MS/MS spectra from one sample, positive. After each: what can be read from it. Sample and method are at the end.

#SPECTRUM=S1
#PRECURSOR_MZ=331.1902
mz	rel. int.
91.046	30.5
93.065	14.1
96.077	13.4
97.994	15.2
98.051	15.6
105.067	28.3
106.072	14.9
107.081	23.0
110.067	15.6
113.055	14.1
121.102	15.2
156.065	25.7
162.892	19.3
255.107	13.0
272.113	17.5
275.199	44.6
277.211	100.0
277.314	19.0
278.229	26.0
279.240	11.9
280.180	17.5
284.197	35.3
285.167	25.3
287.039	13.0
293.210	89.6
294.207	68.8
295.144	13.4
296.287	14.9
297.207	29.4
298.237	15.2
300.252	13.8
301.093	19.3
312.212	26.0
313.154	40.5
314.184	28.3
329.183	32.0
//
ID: By mass alone: 121.102 C9H13+, 107.081 C3H11N2O2+. Eluted at 966 s.

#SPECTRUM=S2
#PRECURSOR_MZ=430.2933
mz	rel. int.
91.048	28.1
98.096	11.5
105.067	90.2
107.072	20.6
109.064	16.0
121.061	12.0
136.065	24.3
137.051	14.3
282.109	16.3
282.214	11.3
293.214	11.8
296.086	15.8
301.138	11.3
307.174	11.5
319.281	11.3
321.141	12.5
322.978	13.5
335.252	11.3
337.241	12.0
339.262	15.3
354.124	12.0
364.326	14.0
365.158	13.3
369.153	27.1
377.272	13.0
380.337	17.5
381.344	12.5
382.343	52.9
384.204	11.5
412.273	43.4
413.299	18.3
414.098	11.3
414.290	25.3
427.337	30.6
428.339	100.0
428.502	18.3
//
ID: By mass alone: 98.096 C6H12N+. Eluted at 967 s.

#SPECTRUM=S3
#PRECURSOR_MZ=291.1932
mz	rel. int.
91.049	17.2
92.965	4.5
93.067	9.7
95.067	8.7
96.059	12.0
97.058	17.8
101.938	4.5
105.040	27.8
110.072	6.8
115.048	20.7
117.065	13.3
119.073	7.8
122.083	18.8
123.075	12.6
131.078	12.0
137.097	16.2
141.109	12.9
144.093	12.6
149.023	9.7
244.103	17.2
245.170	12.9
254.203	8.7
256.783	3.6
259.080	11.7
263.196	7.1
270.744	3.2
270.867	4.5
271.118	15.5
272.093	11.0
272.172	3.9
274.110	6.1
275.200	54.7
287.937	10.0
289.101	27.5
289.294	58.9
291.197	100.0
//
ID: By mass alone: 137.097 C9H13O+. Eluted at 970 s.

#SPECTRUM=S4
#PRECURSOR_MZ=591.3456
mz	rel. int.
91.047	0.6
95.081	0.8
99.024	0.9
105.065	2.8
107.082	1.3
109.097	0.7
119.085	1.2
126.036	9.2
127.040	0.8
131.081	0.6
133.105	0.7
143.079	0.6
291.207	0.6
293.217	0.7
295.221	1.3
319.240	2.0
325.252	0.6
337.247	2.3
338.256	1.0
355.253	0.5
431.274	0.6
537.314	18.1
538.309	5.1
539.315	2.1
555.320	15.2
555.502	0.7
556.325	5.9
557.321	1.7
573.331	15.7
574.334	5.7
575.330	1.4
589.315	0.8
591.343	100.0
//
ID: Neutral losses: 3 H2O to 537.314. By mass alone: 119.085 C9H11+, 105.065 C3H9N2O2+. Eluted at 983 s.

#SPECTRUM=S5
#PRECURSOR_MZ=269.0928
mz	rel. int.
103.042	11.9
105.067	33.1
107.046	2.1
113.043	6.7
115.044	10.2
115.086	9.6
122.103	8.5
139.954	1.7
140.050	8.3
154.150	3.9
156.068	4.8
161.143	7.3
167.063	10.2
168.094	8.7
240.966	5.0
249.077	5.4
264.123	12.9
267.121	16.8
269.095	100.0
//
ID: Neutral losses: C5H7NO3 to 140.050. By mass alone: 115.086 C5H11N2O+. Eluted at 987 s.

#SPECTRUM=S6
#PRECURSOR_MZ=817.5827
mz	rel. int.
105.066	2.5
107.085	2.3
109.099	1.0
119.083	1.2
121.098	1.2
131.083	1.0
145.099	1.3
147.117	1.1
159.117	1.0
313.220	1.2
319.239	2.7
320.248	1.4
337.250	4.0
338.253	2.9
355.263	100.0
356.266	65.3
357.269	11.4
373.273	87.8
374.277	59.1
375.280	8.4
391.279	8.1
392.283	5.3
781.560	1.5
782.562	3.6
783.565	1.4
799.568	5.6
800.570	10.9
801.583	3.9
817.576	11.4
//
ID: Tentative composition C48H81O10+. A better scan would help confirm this. Eluted at 997 s.
Annotated peaks: 355.263: C24H35O2+ | 373.273: C24H37O3+ | 799.568: C48H79O9+ | 817.576: C48H81O10+ (precursor)

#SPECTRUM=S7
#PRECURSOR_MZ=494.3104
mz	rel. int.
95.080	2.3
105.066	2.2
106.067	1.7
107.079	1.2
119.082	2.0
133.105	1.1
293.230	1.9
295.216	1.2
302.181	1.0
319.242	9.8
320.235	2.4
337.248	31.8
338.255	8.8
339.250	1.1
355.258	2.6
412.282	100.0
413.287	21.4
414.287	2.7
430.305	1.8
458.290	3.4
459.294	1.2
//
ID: Tentative composition C27H44NO7+. Another ion of the same compound would help confirm this. Eluted at 1001 s.
Annotated peaks: 319.242: C24H31+ | 338.255: C16H36NO6+

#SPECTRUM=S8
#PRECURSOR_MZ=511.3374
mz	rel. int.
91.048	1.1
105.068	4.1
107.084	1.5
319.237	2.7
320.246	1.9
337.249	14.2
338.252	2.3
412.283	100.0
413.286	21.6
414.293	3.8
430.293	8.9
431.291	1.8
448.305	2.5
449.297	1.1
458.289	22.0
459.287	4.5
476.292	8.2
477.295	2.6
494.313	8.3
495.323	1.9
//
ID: Tentative composition C27H47N2O7+. Eluted at 1002 s.
Annotated peaks: 337.249: C19H33N2O3+ | 458.289: C27H40NO5+ | 459.287: C26H39N2O5+ | 494.313: C27H44NO7+

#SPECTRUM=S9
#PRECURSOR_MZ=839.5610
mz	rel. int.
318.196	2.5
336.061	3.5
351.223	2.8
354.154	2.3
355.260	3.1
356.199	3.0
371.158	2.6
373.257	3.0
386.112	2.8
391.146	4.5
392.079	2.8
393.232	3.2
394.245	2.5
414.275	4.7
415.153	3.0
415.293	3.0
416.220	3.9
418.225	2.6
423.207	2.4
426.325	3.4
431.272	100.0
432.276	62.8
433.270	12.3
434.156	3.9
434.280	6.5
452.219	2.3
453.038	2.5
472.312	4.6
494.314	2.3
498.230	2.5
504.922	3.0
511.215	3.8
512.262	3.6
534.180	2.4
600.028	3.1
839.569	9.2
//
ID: The ion is C48H80NaO10+. A better scan would help confirm this. Eluted at 1005 s.
Annotated peaks: 433.270: C27H38NaO3+ | 839.569: C48H80NaO10+ (precursor)

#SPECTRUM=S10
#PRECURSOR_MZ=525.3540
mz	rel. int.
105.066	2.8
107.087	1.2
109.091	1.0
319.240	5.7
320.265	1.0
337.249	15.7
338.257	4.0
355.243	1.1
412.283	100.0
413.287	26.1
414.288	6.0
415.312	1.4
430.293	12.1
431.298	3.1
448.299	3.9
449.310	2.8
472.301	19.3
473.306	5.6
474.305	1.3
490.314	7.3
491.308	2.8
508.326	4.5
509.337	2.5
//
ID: Likely formula C28H45NO7 ([M+NH4]+, ion C28H49N2O7+). Eluted at 1016 s.
Annotated peaks: 319.240: C19H31N2O2+ | 337.249: C19H33N2O3+ | 490.314: C28H44NO6+ | 508.326: C28H46NO7+
Structure candidates for C28H45NO7 [M+NH4]+, most likely first: CC(=O)OC1CCC2(C)C(C1)CC(O)C1C2CC(O)C2(C)C(C(C)CCC(=O)NCC(=O)O)CCC12 (in silico), p=9% | CC(=O)OC1CC2C(C(O)CC3CC(O)CCC32C)C2CCC(C(C)CCC(=O)NCC(=O)O)C12C (in silico), p=4% | CC(=O)OC1CC2CC(O)CCC2(C)C2CC(O)C3(C)C(C(C)CCC(=O)NCC(=O)O)CCC3C12 (in silico), p=4% | not listed, p=83%

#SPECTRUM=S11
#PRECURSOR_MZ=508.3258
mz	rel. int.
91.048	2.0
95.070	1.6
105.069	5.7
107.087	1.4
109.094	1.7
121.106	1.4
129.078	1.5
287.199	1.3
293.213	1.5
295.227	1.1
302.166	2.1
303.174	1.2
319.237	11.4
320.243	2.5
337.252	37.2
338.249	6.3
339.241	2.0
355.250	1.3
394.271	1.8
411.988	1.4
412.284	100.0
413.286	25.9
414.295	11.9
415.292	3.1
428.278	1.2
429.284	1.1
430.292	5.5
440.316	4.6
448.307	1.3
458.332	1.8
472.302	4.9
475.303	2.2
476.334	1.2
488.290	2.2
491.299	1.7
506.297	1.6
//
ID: Likely formula C28H45NO7 ([M+H]+, ion C28H46NO7+). Likely class: Steroids and steroid derivatives. Eluted at 1016 s.
Annotated peaks: 105.069: C8H9+ | 412.284: C26H38NO3+

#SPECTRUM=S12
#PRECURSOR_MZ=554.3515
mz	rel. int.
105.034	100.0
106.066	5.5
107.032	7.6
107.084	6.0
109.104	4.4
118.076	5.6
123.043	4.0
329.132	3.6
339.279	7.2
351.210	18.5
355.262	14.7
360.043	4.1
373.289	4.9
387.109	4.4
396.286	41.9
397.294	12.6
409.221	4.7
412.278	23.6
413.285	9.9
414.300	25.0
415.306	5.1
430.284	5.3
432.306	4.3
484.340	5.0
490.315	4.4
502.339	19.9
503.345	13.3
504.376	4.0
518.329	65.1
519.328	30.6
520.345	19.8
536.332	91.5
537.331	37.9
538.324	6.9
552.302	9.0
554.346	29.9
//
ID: Neutral losses: 2 H2O to 518.329. By mass alone: 106.066 C7H8N+. Eluted at 1016 s.

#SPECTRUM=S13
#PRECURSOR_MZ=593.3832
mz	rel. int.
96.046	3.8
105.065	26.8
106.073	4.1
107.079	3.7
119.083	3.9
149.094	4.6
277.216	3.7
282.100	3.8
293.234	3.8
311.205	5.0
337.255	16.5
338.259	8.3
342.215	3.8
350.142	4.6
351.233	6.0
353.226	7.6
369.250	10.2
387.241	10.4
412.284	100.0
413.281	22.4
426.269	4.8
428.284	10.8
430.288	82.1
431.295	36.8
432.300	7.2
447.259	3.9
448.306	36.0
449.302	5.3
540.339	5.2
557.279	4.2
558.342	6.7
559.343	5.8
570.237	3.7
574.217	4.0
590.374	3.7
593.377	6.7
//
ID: Tentative composition C32H53N2O8+. Eluted at 1029 s.
Annotated peaks: 105.065: C3H9N2O2+ | 311.205: C14H31O7+ | 337.255: C24H33O+ | 369.250: C17H37O8+ | 412.284: C26H38NO3+ | 413.281: C25H37N2O3+ | 428.284: C29H36N2O+• | 430.288: C30H38O2+• | 431.295: C30H39O2+ | 448.306: C26H42NO5+ | 449.302: C25H41N2O5+ | 558.342: C32H48NO7+ | 559.343: C31H47N2O7+ | 593.377: C32H53N2O8+ (precursor)

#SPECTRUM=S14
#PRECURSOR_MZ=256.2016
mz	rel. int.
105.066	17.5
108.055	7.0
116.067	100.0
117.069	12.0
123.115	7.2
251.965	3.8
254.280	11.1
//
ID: By mass alone: 105.066 C3H9N2O2+. Eluted at 1042 s.

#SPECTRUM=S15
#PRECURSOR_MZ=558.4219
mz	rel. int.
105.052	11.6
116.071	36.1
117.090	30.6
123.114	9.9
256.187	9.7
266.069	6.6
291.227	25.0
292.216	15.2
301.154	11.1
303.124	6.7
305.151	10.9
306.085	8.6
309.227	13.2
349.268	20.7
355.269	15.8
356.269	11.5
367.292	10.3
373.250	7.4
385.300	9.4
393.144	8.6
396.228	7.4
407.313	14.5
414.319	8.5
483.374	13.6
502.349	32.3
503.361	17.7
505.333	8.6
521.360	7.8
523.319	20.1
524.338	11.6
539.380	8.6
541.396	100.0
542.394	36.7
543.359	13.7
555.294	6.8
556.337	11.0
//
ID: Neutral losses: NH3 to 541.396. By mass alone: 116.071 C5H10NO2+. Eluted at 1049 s.

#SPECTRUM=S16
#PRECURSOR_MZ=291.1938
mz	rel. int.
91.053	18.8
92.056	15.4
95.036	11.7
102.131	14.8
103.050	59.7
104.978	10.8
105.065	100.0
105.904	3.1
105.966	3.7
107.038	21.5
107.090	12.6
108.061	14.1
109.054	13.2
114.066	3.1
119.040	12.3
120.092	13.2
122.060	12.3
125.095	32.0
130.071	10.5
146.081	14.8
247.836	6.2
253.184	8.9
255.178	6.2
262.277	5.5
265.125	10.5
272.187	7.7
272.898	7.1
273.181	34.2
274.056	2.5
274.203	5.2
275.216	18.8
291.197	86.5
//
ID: Tentative composition C18H27O3+. A better scan would help confirm this. Much of the strong signal is not assigned to this ion. Eluted at 1056 s.

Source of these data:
Source: Niallia circulans
Mass spectrometer: micrOTOF-Q II
Preparation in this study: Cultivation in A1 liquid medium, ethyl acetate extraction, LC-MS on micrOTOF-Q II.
Extract: ethyl acetate
Medium: A1 liquid medium
Material: culture extract
Title: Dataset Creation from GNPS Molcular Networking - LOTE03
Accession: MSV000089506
